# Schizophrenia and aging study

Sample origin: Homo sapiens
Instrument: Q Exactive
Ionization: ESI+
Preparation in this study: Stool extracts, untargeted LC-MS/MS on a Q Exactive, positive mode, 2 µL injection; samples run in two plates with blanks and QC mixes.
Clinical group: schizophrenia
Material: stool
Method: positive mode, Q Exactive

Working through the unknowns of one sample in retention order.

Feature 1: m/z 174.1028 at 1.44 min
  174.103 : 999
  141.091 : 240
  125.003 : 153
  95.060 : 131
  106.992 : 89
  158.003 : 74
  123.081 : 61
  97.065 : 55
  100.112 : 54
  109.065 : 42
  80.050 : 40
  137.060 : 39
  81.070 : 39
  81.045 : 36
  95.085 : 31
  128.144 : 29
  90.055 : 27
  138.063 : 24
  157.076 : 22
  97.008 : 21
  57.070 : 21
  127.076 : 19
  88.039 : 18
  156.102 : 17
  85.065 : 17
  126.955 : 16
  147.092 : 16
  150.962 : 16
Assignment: By mass alone: 157.076 C10H9N2+, 147.092 C9H11N2+, 123.081 C8H11O+, 109.065 C7H9O+, 100.112 C6H14N+, 97.065 C6H9O+, 95.085 C7H11+, 95.060 C5H7N2+, 81.070 C6H9+, 81.045 C4H5N2+, 80.050 C5H6N+.

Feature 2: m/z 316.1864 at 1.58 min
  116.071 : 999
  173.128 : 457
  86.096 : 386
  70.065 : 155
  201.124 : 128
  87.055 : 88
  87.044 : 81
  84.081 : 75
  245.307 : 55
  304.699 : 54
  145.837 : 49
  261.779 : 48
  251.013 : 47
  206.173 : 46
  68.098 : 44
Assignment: Ion C14H26N3O5+, likely [M+H]+ of C14H25N3O5; structure open.
Annotated peaks: 201.124: C9H17N2O3+; 173.128: C8H17N2O2+; 116.071: C5H10NO2+; 87.055: C3H7N2O+; 87.044: C4H7O2+; 86.096: C5H12N+; 84.081: C5H10N+; 70.065: C4H8N+
Chance of each structure for C14H25N3O5 [M+H]+: Ser-Ile-Pro, CCC(C)C(NC(=O)C(N)CO)C(=O)N1CCCC1C(=O)O: 0.22; Ser-Leu-Pro, CC(C)CC(NC(=O)C(N)CO)C(=O)N1CCCC1C(=O)O: 0.17; not listed: 0.61

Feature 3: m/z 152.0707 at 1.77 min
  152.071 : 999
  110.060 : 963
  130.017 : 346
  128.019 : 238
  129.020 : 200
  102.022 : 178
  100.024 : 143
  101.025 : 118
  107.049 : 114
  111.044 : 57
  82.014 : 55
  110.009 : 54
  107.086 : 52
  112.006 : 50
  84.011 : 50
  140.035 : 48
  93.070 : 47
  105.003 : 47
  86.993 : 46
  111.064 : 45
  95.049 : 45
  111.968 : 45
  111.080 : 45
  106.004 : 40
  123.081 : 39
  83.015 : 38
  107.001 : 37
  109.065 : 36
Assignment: Likely Acetaminophen, CC(=O)Nc1ccc(O)cc1 (C8H9NO2, [M+H]+). Likely class: Phenols.
Annotated peaks: 152.071: C8H10NO2+ (precursor); 111.044: C6H7O2+ loss of C2H3N; 110.060: C6H8NO+ loss of C2H2O; 107.049: C7H7O+ loss of CH3NO; 95.049: C6H7O+ loss of C2H3NO; 93.070: C7H9+ loss of CHNO2
Chance of each structure for C8H9NO2 [M+H]+: Acetaminophen, CC(=O)Nc1ccc(O)cc1: 0.90; not listed: 0.10
